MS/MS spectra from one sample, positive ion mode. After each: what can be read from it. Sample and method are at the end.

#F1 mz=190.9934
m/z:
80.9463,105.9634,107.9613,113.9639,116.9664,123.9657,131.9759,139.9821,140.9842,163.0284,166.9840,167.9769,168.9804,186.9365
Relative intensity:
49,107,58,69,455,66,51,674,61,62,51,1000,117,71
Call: Reads as inorganic or metal-containing ion. (p = 0.80). It comes off at 11.4 min.

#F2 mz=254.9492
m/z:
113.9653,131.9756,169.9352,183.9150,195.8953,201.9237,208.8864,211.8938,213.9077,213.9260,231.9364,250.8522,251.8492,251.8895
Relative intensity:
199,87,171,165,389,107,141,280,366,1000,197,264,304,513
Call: Reads as inorganic or metal-containing ion. (p = 0.80). It comes off at 11.4 min.

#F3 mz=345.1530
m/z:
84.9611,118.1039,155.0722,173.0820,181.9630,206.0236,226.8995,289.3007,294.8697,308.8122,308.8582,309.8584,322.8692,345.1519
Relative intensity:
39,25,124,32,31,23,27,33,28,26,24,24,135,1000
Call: Composition C14H26NaO8+; not identified further. Another ion of the same compound would help confirm this. It comes off at 11.5 min.

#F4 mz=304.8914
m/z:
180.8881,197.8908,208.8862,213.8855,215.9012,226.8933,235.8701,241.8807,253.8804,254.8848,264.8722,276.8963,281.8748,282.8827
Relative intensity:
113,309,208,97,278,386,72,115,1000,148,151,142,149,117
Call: Reads as inorganic or metal-containing ion. (p = 0.80). It comes off at 11.6 min.

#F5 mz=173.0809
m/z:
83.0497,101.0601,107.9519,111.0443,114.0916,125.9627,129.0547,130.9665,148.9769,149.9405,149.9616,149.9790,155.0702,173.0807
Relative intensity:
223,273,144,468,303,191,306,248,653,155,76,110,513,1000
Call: Composition C8H13O4+; not identified further. It comes off at 11.6 min.

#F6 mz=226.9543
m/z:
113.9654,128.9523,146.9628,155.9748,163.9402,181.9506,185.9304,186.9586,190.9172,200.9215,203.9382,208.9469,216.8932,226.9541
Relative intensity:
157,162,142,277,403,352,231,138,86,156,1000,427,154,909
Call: Reads as inorganic or metal-containing ion. (p = 0.80). It comes off at 11.6 min.

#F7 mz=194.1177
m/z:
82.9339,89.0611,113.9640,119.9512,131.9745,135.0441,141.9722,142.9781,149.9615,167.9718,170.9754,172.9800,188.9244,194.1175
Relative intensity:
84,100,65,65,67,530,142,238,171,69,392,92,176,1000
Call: Composition C11H16NO2+; not identified further. It comes off at 11.6 min.

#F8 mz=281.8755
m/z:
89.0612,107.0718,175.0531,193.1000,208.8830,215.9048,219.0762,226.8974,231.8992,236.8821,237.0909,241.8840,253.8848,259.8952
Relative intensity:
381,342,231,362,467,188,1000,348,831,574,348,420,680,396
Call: Reads as inorganic or metal-containing ion. (p = 0.80). It comes off at 11.6 min.

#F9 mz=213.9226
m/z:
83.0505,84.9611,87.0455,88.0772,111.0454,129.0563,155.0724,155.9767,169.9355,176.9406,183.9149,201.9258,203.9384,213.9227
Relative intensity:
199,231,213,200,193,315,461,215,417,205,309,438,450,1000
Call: Probably not a sample metabolite as such: iron adduct ion, FeC5H3N2O2Cl+. (p = 0.87). It comes off at 11.6 min.

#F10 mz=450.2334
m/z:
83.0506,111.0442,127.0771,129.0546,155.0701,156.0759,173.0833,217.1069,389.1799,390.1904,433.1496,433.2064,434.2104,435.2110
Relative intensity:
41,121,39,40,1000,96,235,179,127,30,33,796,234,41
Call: Ion formula probably C20H36NO10+. This scan alone may not settle the call. It comes off at 11.7 min.

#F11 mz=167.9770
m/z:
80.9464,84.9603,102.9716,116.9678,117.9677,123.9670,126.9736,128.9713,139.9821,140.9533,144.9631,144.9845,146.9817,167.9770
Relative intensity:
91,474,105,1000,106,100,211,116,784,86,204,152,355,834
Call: Reads as inorganic or metal-containing ion. (p = 0.80). It comes off at 11.7 min.

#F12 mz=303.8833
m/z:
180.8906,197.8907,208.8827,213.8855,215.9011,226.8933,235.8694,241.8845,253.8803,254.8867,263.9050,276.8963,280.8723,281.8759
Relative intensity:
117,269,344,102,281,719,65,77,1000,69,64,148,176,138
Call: Reads as inorganic or metal-containing ion. (p = 0.80). It comes off at 11.7 min.

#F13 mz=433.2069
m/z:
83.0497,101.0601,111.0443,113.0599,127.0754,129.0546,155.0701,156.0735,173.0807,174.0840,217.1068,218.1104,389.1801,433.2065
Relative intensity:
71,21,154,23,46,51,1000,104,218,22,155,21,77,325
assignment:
C5H7O+,-,C6H7O2+,-,C7H11O2+,C6H9O3+,C8H11O3+,-,-,-,-,-,-,precursor
Call: [2M+H]+ of C10H16O5; best candidate, uncertain: Lactone G (AA-DEG), O=C1CCCCC(=O)OCCOCCO1. Another ion of the same compound would help confirm this. (p = 0.53). It comes off at 11.7 min.

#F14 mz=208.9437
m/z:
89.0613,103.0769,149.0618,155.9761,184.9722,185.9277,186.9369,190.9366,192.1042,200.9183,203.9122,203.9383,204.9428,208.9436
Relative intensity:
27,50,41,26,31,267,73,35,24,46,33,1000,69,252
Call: Reads as inorganic or metal-containing ion. (p = 0.80). It comes off at 11.8 min.

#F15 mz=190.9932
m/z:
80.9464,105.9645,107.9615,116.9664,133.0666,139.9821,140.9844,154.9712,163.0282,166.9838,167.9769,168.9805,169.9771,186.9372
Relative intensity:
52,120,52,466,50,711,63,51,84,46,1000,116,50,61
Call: Reads as inorganic or metal-containing ion. (p = 0.80). It comes off at 11.8 min.

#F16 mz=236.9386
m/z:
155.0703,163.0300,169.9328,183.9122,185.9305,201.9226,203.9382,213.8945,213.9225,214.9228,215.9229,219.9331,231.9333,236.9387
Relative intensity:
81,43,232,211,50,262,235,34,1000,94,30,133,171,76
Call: Reads as inorganic or metal-containing ion. (p = 0.80). It comes off at 11.9 min.

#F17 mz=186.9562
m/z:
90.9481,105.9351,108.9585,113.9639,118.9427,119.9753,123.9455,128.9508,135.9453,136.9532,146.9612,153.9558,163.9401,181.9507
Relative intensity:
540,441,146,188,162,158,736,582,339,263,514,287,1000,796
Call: Reads as inorganic or metal-containing ion. (p = 0.80). It comes off at 11.9 min.

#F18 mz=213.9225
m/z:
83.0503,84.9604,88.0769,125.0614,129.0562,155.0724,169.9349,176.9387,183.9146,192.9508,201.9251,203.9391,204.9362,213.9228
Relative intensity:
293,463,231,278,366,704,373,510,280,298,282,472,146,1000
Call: Probably not a sample metabolite as such: iron adduct ion, FeC5H3N2O2Cl+. (p = 0.87). It comes off at 12.0 min.

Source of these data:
Organism or sample type: Homo sapiens
Instrument: Q Exactive
Preparation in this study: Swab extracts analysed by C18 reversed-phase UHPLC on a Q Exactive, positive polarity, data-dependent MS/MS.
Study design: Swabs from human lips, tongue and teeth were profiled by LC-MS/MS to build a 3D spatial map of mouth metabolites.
Material: mouth swab
Method: C18 RP-UHPLC, Q Exactive, positive mode
Study: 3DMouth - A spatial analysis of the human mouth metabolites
Tags: Human, Swab, Mouth, Teeth
Accession: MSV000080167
